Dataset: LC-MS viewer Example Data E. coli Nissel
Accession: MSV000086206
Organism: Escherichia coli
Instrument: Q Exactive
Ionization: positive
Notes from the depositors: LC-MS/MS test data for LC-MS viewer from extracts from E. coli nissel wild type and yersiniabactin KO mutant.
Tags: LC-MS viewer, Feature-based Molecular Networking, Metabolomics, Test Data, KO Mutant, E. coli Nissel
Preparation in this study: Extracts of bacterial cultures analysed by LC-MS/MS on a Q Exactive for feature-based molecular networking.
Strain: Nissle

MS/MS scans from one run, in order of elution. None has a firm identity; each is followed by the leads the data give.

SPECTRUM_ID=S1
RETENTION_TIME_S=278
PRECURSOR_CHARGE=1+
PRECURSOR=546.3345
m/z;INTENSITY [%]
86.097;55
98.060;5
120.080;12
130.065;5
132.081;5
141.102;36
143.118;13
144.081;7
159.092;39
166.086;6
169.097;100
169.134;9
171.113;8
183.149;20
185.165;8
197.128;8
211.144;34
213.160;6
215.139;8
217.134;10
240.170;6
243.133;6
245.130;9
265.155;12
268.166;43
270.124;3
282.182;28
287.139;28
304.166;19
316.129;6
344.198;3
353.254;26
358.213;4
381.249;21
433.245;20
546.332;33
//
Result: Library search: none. Formula: undetermined. Fragments with one fitting formula: 171.113 C8H15N2O2+, 169.134 C9H17N2O+, 169.097 C8H13N2O2+, 166.086 C9H12NO2+, 159.092 C10H11N2+, 144.081 C10H10N+, 143.118 C7H15N2O+, 141.102 C7H13N2O+, 120.080 C8H10N+, 98.060 C5H8NO+, 86.097 C5H12N+.

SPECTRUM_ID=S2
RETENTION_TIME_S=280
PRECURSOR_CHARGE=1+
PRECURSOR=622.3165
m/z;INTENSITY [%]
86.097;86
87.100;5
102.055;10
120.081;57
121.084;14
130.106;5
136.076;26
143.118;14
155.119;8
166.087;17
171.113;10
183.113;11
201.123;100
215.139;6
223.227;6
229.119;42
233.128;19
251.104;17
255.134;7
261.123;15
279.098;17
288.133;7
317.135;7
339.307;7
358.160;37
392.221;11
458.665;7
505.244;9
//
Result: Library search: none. Formula: undetermined. Fragments with one fitting formula: 171.113 C8H15N2O2+, 166.087 C9H12NO2+, 143.118 C7H15N2O+, 136.076 C8H10NO+, 120.081 C8H10N+, 102.055 C4H8NO2+, 86.097 C5H12N+.

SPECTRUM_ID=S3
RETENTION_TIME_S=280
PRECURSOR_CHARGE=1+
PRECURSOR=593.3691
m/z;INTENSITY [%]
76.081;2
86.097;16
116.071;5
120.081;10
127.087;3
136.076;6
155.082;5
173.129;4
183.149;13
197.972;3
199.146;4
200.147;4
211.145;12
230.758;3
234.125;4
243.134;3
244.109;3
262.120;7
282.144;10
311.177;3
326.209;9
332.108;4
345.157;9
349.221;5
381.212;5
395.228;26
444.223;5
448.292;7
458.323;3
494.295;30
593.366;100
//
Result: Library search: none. Formula: undetermined. Fragments with one fitting formula: 136.076 C8H10NO+, 127.087 C6H11N2O+, 120.081 C8H10N+, 116.071 C5H10NO2+, 86.097 C5H12N+.

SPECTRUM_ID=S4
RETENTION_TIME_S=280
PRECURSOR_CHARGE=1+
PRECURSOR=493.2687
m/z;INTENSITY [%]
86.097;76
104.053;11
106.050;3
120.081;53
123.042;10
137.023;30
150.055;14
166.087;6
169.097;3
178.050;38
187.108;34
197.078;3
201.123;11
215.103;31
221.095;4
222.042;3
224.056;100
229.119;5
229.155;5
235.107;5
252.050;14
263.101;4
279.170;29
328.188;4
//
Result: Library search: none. Formula: undetermined. Fragments with one fitting formula: 166.087 C9H12NO2+, 150.055 C8H8NO2+, 120.081 C8H10N+, 86.097 C5H12N+.

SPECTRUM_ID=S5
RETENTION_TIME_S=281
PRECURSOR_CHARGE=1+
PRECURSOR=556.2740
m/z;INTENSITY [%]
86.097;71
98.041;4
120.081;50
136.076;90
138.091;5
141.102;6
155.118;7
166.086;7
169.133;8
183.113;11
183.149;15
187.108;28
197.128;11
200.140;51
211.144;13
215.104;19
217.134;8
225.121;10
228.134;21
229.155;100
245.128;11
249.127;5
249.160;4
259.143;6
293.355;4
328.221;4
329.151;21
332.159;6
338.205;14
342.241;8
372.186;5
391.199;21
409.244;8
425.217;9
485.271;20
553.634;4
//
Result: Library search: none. Formula: undetermined. Fragments with one fitting formula: 169.133 C9H17N2O+, 155.118 C8H15N2O+, 141.102 C7H13N2O+, 138.091 C8H12NO+, 136.076 C8H10NO+, 120.081 C8H10N+, 86.097 C5H12N+.

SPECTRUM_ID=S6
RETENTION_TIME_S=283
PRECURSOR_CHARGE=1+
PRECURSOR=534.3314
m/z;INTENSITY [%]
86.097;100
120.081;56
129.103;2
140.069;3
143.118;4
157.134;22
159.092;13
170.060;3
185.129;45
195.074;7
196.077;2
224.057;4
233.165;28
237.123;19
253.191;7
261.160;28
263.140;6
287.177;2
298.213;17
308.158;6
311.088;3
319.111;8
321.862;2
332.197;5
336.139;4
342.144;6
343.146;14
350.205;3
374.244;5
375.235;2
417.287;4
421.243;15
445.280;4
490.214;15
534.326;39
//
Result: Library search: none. Formula: undetermined. Fragments with one fitting formula: 159.092 C10H11N2+, 157.134 C8H17N2O+, 120.081 C8H10N+, 86.097 C5H12N+.

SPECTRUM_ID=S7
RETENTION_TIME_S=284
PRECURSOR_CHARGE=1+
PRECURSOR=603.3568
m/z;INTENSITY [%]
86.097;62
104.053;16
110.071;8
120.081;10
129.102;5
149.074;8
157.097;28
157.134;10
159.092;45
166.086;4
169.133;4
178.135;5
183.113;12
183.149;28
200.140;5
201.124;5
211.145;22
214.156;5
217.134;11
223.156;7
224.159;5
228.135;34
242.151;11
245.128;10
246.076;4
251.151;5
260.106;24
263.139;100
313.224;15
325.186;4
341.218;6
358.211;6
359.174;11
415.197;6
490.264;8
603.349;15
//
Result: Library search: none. Formula: undetermined. Fragments with one fitting formula: 159.092 C10H11N2+, 157.134 C8H17N2O+, 157.097 C7H13N2O2+, 120.081 C8H10N+, 110.071 C5H8N3+, 86.097 C5H12N+.

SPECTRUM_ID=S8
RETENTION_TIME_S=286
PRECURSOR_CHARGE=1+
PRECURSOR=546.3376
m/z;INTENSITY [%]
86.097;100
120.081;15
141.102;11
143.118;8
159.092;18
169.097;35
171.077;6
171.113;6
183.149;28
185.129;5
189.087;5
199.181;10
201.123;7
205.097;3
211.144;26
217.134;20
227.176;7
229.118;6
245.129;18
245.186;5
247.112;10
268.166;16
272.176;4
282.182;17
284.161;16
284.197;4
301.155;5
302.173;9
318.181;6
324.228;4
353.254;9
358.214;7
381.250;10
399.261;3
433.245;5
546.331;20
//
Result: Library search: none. Formula: undetermined. Fragments with one fitting formula: 171.113 C8H15N2O2+, 171.077 C7H11N2O3+, 169.097 C8H13N2O2+, 159.092 C10H11N2+, 143.118 C7H15N2O+, 141.102 C7H13N2O+, 120.081 C8H10N+, 86.097 C5H12N+.

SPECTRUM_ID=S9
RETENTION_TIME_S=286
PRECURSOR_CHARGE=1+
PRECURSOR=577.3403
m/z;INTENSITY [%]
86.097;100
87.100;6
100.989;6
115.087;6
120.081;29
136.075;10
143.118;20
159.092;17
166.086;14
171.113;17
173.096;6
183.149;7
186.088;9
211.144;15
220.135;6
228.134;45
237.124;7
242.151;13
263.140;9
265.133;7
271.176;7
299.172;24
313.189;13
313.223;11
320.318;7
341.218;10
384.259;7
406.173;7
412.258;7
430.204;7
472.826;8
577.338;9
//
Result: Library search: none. Formula: undetermined. Fragments with one fitting formula: 171.113 C8H15N2O2+, 159.092 C10H11N2+, 143.118 C7H15N2O+, 136.075 C8H10NO+, 120.081 C8H10N+, 115.087 C5H11N2O+, 86.097 C5H12N+.

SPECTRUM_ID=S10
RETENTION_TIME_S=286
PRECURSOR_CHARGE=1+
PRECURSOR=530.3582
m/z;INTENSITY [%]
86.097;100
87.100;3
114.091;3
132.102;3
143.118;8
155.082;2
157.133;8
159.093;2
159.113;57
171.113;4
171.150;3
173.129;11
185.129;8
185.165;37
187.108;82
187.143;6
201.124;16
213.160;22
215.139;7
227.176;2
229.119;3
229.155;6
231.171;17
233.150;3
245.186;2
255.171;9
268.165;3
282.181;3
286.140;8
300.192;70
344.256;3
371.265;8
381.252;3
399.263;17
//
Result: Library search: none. Formula candidates: C30H48N3O5+, score 0.12. Fragments with one fitting formula: 173.129 C8H17N2O2+, 159.113 C7H15N2O2+, 157.133 C8H17N2O+, 143.118 C7H15N2O+, 86.097 C5H12N+.

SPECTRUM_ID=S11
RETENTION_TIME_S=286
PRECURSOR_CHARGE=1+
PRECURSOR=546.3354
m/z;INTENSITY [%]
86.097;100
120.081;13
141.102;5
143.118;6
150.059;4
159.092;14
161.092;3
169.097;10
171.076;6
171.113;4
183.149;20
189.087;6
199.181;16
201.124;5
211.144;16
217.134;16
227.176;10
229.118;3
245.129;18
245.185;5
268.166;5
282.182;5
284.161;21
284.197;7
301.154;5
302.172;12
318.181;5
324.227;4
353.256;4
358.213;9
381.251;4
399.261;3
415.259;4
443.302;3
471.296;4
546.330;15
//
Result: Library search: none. Formula: undetermined. Fragments with one fitting formula: 171.076 C7H11N2O3+, 169.097 C8H13N2O2+, 159.092 C10H11N2+, 143.118 C7H15N2O+, 141.102 C7H13N2O+, 120.081 C8H10N+, 86.097 C5H12N+.

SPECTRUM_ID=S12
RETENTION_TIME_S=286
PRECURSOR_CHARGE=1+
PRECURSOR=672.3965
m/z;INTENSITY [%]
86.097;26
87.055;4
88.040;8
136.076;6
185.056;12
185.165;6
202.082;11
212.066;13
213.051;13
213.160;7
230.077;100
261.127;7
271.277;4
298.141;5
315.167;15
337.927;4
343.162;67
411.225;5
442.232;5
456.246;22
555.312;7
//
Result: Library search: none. Formula: undetermined. Fragments with one fitting formula: 136.076 C8H10NO+, 88.040 C3H6NO2+, 86.097 C5H12N+.

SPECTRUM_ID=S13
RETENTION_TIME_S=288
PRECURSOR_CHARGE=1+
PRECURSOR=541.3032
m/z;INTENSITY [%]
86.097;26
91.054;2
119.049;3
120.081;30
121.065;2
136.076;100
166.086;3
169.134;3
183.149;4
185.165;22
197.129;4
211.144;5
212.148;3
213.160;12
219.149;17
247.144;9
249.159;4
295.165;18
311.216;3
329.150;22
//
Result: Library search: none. Formula: undetermined. Fragments with one fitting formula: 136.076 C8H10NO+, 120.081 C8H10N+, 86.097 C5H12N+.

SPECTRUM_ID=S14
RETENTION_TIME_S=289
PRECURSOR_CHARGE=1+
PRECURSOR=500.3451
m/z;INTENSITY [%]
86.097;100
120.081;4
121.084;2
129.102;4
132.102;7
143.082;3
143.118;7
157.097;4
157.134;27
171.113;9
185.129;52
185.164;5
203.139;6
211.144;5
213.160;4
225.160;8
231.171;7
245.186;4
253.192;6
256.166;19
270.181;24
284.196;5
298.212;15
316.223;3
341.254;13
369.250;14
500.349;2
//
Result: Likely formula C24H45N5O6 ([M+H]+, ion C24H46N5O6+).
Assigned peaks: 86.097 C5H12N+; 120.081 C8H10N+; 132.102 C6H14NO2+; 143.118 C7H15N2O+; 157.097 C7H13N2O2+; 157.134 C8H17N2O+; 171.113 C8H15N2O2+; 185.129 C9H17N2O2+; 185.164 C10H21N2O+; 203.139 C9H19N2O3+; 211.144 C11H19N2O2+; 225.160 C12H21N2O2+; 231.171 C11H23N2O3+; 245.186 C12H25N2O3+; 253.192 C14H25N2O2+; 256.166 C12H22N3O3+; 270.181 C13H24N3O3+; 284.196 C14H26N3O3+; 298.212 C15H28N3O3+; 341.254 C17H33N4O3+; 369.250 C18H33N4O4+; 500.349 C24H46N5O6+ precursor

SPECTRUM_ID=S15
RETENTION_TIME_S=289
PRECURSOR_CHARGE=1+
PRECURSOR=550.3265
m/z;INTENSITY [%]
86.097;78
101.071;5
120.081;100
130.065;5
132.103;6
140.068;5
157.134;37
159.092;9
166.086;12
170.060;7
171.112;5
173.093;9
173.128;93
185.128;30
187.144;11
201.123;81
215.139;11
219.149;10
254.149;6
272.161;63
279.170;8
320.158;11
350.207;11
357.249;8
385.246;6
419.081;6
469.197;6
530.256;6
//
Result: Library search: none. Formula: undetermined. Fragments with one fitting formula: 173.128 C8H17N2O2+, 171.112 C8H15N2O2+, 159.092 C10H11N2+, 157.134 C8H17N2O+, 130.065 C9H8N+, 120.081 C8H10N+, 101.071 C4H9N2O+, 86.097 C5H12N+.

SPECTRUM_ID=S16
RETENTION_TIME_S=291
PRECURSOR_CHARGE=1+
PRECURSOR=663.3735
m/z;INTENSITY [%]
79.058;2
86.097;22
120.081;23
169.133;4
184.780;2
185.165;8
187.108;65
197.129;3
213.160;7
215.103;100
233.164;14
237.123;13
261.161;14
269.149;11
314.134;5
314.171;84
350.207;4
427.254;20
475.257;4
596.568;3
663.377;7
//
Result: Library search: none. Formula: undetermined. Fragments with one fitting formula: 120.081 C8H10N+, 86.097 C5H12N+.
